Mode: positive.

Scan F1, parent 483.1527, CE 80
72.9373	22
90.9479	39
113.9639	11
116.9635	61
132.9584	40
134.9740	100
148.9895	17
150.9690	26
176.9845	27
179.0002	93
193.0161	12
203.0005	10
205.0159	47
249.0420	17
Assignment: Probably not a sample metabolite as such: iron adduct ion, FeC18H35O11+. A better scan would help confirm this.

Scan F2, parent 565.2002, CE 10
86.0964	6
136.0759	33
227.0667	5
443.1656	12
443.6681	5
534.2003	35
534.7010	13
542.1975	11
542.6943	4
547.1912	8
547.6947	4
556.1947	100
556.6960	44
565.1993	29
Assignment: Fragments with one fitting formula: 136.0759 C8H10NO+, 86.0964 C5H12N+. Commonly read as 136.0759 (tyrosine immonium), though other structures fit. No confident formula. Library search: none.

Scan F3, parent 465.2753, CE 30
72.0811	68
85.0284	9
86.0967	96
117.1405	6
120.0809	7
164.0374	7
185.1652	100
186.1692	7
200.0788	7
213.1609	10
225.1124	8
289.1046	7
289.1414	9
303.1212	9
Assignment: Fragments with one fitting formula: 120.0809 C8H10N+, 86.0967 C5H12N+, 85.0284 C4H5O2+, 72.0811 C4H10N+. Commonly read as 86.0967 (leucine or isoleucine immonium), though other structures fit. No confident formula. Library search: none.

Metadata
Source given for the study: Homo sapiens
Title: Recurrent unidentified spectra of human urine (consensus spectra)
